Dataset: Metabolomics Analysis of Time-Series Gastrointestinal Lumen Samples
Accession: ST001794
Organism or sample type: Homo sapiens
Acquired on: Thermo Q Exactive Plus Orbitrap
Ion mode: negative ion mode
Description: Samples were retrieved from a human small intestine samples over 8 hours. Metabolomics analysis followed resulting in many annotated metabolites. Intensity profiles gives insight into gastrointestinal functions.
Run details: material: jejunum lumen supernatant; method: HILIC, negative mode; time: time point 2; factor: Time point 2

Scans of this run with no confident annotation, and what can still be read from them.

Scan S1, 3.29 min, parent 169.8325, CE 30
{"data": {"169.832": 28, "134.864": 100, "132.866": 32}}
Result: Likely inorganic or metal-containing ion. This scan alone may not settle the call. Confidence 0.78.

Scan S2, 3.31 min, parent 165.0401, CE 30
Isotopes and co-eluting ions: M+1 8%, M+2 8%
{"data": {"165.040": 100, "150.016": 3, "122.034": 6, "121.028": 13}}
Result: Likely formula C6H6N4O2 ([M-H]-, ion C6H5N4O2-). Confidence 0.90.
Chance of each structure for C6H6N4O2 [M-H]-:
  7-methylxanthine, Cn1cnc2nc(O)nc(O)c21 (0.27)
  3-Methylxanthine, Cn1c(=O)[nH]c(=O)c2[nH]cnc21 (0.04)
  something else (0.69)

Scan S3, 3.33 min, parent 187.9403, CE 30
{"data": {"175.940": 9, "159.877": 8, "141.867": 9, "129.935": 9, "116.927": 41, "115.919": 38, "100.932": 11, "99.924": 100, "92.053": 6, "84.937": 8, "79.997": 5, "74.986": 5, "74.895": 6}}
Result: Likely inorganic or metal-containing ion. Confidence 0.80.

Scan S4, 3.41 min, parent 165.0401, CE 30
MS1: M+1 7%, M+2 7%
{"data": {"165.040": [100, "C6H5N4O2- precursor"], "122.034": [4, "C5H4N3O- (HNCO lost)"], "121.028": 27}}
Result: Likely formula C6H6N4O2 ([M-H]-, ion C6H5N4O2-). This scan alone may not settle the call. Confidence 0.84.
Chance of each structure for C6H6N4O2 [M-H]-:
  7-methylxanthine, Cn1cnc2nc(O)nc(O)c21 (0.22)
  3-Methylxanthine, Cn1c(=O)[nH]c(=O)c2[nH]cnc21 (0.03)
  something else (0.75)

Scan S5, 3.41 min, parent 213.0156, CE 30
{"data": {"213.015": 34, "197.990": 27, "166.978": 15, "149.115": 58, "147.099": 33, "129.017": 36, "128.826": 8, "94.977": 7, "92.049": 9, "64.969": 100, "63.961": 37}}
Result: Ion formula C6H10ClO6-; adduct and structure open. This scan alone may not settle the call. The spectrum may be mixed.

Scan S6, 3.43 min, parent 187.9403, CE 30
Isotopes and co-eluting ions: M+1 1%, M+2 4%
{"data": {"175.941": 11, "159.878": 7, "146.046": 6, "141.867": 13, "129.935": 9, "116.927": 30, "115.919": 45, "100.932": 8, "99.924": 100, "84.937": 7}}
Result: Likely inorganic or metal-containing ion. Confidence 0.80.

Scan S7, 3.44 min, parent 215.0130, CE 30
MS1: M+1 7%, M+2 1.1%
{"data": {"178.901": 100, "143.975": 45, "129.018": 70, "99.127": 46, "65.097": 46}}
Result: Ion formula probably C6H10ClO6-. What was isolated is the M+2 isotope of that ion.

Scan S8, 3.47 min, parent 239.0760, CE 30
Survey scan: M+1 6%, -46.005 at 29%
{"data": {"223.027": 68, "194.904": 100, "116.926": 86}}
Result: Ion formula probably C8H15O8-. Much of the strong signal is not assigned to this ion.

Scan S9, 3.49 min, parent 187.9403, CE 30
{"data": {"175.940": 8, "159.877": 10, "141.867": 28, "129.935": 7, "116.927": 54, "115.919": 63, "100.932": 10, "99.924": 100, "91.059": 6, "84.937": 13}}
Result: Likely inorganic or metal-containing ion. Confidence 0.80.

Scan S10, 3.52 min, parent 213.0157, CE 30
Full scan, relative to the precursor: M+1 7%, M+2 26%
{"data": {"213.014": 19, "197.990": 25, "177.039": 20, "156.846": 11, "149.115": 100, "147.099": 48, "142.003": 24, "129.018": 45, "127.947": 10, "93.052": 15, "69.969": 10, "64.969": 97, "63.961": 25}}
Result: Ion formula C6H10ClO6-; adduct and structure open. This scan alone may not settle the call.

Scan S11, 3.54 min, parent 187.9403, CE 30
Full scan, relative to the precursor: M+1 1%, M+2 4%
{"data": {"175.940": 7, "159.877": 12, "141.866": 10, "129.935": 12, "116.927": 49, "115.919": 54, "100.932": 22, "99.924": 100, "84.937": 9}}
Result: Likely inorganic or metal-containing ion. Confidence 0.80.

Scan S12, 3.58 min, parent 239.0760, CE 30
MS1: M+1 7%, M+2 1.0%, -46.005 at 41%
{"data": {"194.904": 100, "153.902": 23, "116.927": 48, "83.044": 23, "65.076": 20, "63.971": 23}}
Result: Ion formula C8H15O8-; adduct and structure open. This scan alone may not settle the call. Much of the strong signal is not assigned to this ion.

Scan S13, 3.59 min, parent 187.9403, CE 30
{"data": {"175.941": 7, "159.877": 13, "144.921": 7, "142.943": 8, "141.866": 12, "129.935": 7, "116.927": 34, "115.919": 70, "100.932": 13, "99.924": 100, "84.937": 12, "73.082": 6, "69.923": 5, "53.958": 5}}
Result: Likely inorganic or metal-containing ion. Confidence 0.80.

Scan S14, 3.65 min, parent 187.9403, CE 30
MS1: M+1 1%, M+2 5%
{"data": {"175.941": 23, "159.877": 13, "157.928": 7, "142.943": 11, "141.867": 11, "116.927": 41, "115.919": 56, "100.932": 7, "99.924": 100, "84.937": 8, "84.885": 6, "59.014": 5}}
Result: Likely inorganic or metal-containing ion. Confidence 0.80.

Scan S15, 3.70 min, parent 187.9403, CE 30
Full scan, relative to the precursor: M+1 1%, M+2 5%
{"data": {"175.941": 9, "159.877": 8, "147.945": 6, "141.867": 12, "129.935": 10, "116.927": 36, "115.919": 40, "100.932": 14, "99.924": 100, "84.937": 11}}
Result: Likely inorganic or metal-containing ion. Confidence 0.80.

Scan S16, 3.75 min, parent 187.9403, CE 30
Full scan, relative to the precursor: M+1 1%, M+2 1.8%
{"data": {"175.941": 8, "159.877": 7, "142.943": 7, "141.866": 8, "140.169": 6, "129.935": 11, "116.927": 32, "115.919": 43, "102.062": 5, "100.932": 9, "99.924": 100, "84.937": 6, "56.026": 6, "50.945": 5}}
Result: Likely inorganic or metal-containing ion. Confidence 0.80.
